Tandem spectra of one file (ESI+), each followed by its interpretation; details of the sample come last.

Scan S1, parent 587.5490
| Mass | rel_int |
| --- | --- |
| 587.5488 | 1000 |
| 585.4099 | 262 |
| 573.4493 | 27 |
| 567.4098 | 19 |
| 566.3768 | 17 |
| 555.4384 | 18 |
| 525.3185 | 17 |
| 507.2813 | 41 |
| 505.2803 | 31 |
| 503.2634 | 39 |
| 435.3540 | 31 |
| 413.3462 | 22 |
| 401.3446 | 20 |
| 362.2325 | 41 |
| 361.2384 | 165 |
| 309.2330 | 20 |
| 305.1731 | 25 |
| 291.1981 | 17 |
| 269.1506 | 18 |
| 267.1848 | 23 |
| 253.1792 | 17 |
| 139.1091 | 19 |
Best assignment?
Ion formula C36H72N2NaO2+; adduct and structure open. Another ion of the same compound would help confirm this. RT = 5.5 min

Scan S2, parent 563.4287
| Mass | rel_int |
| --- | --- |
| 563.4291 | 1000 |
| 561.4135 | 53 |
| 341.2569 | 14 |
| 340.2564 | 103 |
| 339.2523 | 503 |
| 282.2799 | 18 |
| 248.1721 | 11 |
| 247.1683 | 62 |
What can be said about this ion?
Tentative composition C32H60NaO6+. RT = 5.5 min

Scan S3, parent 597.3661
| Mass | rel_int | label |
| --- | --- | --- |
| 597.3645 | 549 | C33H49N4O6+ (precursor) |
| 595.5443 | 720 |  |
| 595.4297 | 127 |  |
| 595.3582 | 90 |  |
| 577.5335 | 138 |  |
| 561.3467 | 103 | C33H45N4O4+ (loss of 2 H2O) |
| 560.4810 | 93 |  |
| 405.3756 | 90 |  |
| 394.2051 | 93 | C24H28NO4+ |
| 393.1937 | 462 | C22H25N4O3+ |
| 392.2076 | 333 | C21H30NO6+ |
| 391.2005 | 1000 |  |
| 390.2162 | 93 | C24H28N3O2+ |
| 376.1871 | 250 |  |
| 375.1815 | 338 | C21H27O6+ |
| 374.1930 | 103 |  |
| 373.1868 | 438 | C19H25N4O4+ |
| 343.2689 | 108 | C17H35N4O3+ |
| 343.2303 | 122 |  |
| 279.2306 | 99 |  |
| 170.9966 | 122 |  |
| 160.9857 | 90 |  |
What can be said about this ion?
Tentative composition C33H49N4O6+. The call may need more than this one scan. RT = 5.5 min.
Candidates for C33H48N4O6 [M+H]+, with the chance of each: Stercobilinogen, CCC1C(=O)NC(Cc2[nH]c(Cc3[nH]c(CC4NC(=O)C(C)C4CC)c(C)c3CCC(=O)O)c(CCC(=O)O)c2C)C1C, p=37% | none of these, p=63%

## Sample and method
Source: Homo sapiens
Instrument: maXis
Preparation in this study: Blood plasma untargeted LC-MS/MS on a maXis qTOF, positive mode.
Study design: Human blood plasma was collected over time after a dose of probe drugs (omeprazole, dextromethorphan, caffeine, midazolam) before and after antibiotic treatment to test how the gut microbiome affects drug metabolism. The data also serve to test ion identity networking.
Run details: material: blood plasma; treatment: probe drugs (omeprazole, dextromethorphan, caffeine, midazolam); time: 240 min after dosing; clinical group: after antibiotics; method: LC-MS/MS positive mode maXis
Data set: INN - Drug Metabolism Blood
Accession: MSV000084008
